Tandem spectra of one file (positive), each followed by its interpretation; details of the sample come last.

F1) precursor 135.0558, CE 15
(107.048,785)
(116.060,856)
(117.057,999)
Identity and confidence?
Ion formula probably C7H7N2O+. A better scan would help confirm this. It comes off at 126 s.

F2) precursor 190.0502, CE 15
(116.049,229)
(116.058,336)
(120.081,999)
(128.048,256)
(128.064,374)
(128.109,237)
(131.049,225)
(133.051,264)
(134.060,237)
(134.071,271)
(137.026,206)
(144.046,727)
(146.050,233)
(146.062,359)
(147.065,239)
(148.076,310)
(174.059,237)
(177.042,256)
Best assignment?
Ion formula probably C10H8NO3+. Some main peaks are unassigned, so the spectrum may be mixed. It comes off at 127 s.

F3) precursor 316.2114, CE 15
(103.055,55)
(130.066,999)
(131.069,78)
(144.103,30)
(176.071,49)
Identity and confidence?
Ion formula probably C16H30NO5+. (p = 0.73). It comes off at 156 s.
Peaks:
- 103.055 = C8H7+
- 130.066 = C9H8N+

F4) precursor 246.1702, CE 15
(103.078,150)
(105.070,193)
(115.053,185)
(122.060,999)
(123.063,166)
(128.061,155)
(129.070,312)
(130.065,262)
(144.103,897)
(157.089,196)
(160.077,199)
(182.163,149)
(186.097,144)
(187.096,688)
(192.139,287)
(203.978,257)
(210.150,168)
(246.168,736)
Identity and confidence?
Ion formula probably C12H24NO4+. A better scan would help confirm this. (p = 0.80). It comes off at 132 s.
Peaks:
- 105.070 = C8H9+
- 122.060 = C7H8NO+
- 129.070 = C10H9+
- 130.065 = C9H8N+
- 144.103 = C7H14NO2+
- 187.096 = C9H15O4+ loss of C3H9N
- 192.139 = C12H18NO+ loss of 3 H2O
- 210.150 = C12H20NO2+ loss of 2 H2O
- 246.168 = precursor

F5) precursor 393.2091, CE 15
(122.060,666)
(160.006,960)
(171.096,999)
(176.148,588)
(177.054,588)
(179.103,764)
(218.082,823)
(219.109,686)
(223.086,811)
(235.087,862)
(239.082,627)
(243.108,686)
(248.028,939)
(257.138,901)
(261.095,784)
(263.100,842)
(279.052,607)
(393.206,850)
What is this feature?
Ion formula probably C16H34NaO9+. Another ion of the same compound would help confirm this. Some main peaks are unassigned, so the spectrum may be mixed. It comes off at 135 s.

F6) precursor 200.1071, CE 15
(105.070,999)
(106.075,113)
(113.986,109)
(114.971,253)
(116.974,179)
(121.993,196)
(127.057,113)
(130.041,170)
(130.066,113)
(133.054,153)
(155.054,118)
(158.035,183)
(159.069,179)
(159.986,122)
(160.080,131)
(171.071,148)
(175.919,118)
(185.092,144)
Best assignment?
Ion formula probably C13H14NO+. Some main peaks are unassigned, so the spectrum may be mixed. It comes off at 146 s.

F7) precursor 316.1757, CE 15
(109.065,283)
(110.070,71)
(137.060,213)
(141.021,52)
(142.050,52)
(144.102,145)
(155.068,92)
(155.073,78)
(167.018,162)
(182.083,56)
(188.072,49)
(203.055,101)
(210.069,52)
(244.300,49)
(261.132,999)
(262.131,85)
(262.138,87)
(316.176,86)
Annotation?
Tentatively the lipid CAR 8:2;O2 (C15H25NO6, [M+H]+). A better scan would help confirm this. (p = 0.54). It comes off at 122 s.
Peaks:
- 109.065 = C7H9O+
- 137.060 = C8H9O2+
- 142.050 = C6H8NO3+
- 144.102 = C7H14NO2+
- 203.055 = C8H11O6+
- 261.132 = C12H21O6+ loss of C3H5N
- 262.131 = C11H20NO6+ loss of C4H6
- 316.176 = precursor

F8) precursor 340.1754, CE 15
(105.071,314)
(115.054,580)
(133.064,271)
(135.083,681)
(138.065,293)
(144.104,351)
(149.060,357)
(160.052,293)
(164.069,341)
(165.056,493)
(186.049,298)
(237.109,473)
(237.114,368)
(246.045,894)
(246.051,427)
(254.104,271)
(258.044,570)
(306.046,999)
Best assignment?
The ion is C17H26NO6+. A better scan would help confirm this. Some main peaks are unassigned, so the spectrum may be mixed. It comes off at 134 s.

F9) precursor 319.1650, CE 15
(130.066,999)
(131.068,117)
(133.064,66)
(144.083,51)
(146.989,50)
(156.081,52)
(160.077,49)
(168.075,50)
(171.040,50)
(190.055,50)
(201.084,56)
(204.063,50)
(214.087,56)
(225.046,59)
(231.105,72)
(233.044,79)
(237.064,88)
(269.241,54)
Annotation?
Likely formula C17H22N2O4 ([M+H]+, ion C17H23N2O4+). (p = 0.81). It comes off at 158 s.
Peaks:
- 130.066 = C9H8N+
- 133.064 = C9H9O+
- 156.081 = C11H10N+
- 160.077 = C10H10NO+
- 171.040 = C6H7N2O4+
- 214.087 = C13H12NO2+

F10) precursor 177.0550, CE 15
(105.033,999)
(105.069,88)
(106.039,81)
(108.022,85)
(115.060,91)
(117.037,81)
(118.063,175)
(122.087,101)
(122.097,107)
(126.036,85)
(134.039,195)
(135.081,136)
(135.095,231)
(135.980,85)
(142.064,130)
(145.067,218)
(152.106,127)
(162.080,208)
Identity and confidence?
Ion formula probably C10H9O3+. Some main peaks are unassigned, so the spectrum may be mixed. It comes off at 142 s.

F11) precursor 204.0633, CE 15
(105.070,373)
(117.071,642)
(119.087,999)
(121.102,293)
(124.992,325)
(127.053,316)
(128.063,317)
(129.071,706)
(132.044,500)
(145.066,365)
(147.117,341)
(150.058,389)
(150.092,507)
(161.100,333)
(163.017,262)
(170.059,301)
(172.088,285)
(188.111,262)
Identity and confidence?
Ion formula probably C9H11NNaO3+. Another ion of the same compound would help confirm this. Some main peaks are unassigned, so the spectrum may be mixed. It comes off at 150 s.

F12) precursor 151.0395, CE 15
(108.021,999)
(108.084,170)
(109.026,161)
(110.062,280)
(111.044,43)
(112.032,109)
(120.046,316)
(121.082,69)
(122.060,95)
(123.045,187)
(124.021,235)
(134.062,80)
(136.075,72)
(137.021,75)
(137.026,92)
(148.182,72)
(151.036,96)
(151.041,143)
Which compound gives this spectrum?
Ion formula probably C8H7O3+. A better scan would help confirm this. It comes off at 121 s.

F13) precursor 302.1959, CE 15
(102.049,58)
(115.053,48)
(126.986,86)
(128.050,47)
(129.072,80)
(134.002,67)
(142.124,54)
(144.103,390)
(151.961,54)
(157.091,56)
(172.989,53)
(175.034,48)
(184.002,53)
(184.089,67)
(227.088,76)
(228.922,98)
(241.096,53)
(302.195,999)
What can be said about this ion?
Fragments with one fitting formula: 128.050 C9H6N+. It comes off at 153 s.

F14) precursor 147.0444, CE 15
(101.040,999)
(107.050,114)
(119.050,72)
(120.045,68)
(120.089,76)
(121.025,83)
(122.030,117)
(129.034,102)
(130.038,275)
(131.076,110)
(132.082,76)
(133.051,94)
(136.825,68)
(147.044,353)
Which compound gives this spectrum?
Ion formula probably C9H7O2+. (p = 0.81). It comes off at 146 s.
Peaks:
- 101.040 = C8H5+ loss of CH2O2
- 119.050 = C8H7O+ loss of CO
- 129.034 = C9H5O+ loss of H2O
- 147.044 = precursor

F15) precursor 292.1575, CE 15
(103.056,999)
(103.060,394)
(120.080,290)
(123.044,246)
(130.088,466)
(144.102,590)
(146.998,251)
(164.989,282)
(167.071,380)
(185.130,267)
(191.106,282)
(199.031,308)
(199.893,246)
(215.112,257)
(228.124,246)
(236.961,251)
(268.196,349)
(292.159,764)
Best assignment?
Unknown. It comes off at 149 s.

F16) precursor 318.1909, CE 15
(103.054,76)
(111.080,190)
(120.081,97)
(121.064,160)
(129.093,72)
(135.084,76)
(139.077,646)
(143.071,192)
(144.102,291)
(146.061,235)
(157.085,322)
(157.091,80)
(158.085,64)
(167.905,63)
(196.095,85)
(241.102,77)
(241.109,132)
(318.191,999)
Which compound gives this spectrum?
Probably CAR 8:1;O2, C15H27NO6, as [M+H]+. A better scan would help confirm this. (p = 0.73). It comes off at 130 s.
Peaks:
- 103.054 = C8H7+
- 111.080 = C7H11O+
- 120.081 = C8H10N+
- 121.064 = C8H9O+
- 139.077 = C8H11O2+
- 143.071 = C7H11O3+
- 144.102 = C7H14NO2+
- 146.061 = C9H8NO+
- 157.085 = C8H13O3+
- 241.109 = C12H17O5+ loss of C3H11NO
- 318.191 = precursor

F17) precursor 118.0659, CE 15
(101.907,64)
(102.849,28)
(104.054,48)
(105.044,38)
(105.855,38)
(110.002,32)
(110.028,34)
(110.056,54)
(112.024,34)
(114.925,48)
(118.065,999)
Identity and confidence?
Ion formula probably C8H8N+. A better scan would help confirm this. It comes off at 140 s.

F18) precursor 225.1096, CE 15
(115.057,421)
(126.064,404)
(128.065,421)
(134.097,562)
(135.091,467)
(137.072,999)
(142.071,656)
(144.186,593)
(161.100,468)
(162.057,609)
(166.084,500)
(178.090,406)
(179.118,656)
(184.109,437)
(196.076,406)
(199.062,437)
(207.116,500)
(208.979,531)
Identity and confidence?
Fragments with one fitting formula: 134.097 C9H12N+. It comes off at 147 s.

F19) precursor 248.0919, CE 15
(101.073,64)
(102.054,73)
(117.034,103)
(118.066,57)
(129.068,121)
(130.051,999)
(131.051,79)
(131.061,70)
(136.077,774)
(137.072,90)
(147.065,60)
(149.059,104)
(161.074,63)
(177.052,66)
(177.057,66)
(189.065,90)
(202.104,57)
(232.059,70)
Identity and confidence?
Ion formula probably C13H14NO4+. (p = 0.84). It comes off at 138 s.
Candidates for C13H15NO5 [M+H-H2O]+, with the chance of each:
- 31% N-Phenylacetylglutamic acid, O=C(O)CCC(NC(=O)Cc1ccccc1)C(=O)O
- 69% something else
Peaks:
- 102.054 = C4H8NO2+
- 117.034 = C8H5O+
- 118.066 = C8H8N+
- 130.051 = C5H8NO3+
- 136.077 = C8H10NO+
- 149.059 = C9H9O2+ loss of C4H5NO2

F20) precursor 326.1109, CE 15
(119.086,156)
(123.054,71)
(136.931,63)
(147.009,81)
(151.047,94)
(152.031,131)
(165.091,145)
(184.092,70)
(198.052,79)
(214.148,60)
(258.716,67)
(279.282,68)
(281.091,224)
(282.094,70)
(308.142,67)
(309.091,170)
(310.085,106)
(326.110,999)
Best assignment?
Likely indol-3-ylacetylglutamine, NC(=O)CCC(NC(=O)Cc1c[nH]c2ccccc12)C(=O)O (C15H17N3O4, [M+Na]+). Likely class: Carboxylic acids and derivatives. A better scan would help confirm this. (p = 0.70). It comes off at 145 s.
Candidates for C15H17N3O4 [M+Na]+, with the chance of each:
- 70% indol-3-ylacetylglutamine, NC(=O)CCC(NC(=O)Cc1c[nH]c2ccccc12)C(=O)O
- 3% NC(=O)CCC(NC(=O)Cc1cc2ccccc2[nH]1)C(=O)O
- 27% something else
Peaks:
- 119.086 = C9H11+
- 123.054 = C4H8N2NaO+
- 151.047 = C5H8N2NaO2+
- 152.031 = C5H7NNaO3+
- 165.091 = C10H13O2+
- 281.091 = C14H14N2NaO3+ loss of CH3NO
- 326.110 = precursor

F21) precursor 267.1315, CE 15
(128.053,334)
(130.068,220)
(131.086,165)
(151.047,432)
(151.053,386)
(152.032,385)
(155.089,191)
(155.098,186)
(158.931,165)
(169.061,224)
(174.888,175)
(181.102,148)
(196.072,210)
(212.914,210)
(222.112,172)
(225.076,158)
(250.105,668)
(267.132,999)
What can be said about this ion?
Ion formula probably C11H20N2NaO4+. A better scan would help confirm this. It comes off at 157 s.

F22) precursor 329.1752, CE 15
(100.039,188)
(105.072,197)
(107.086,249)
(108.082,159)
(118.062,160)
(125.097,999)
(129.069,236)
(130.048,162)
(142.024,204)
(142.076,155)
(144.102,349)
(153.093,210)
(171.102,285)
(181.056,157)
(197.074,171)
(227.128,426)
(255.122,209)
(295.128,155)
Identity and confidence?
Ion formula probably C20H25O4+. Some main peaks are unassigned, so the spectrum may be mixed. It comes off at 154 s.

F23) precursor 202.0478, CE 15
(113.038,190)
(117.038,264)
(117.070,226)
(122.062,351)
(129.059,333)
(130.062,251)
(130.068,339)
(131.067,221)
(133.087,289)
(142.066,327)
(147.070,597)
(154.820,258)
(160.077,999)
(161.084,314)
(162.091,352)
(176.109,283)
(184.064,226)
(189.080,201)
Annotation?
No confident match or formula. It comes off at 141 s.

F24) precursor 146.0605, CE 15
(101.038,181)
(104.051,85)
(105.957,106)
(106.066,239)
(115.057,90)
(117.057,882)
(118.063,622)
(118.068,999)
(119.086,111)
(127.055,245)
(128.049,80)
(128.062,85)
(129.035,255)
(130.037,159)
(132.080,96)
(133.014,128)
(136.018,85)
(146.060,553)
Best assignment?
The ion is C9H8NO+. A better scan would help confirm this. It comes off at 121 s.

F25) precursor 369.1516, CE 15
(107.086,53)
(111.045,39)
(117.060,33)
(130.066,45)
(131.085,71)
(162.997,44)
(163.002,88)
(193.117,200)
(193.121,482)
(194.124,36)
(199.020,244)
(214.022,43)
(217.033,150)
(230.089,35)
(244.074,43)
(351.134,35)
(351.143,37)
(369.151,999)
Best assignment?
Ion formula probably C16H26NaO8+. (p = 0.56). It comes off at 158 s.
Peaks:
- 107.086 = C8H11+
- 111.045 = C6H7O2+
- 131.085 = C10H11+
- 193.121 = C10H18NaO2+
- 351.143 = C16H24NaO7+ loss of H2O
- 369.151 = precursor

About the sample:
MS platform: Waters SYNAPT G2-S
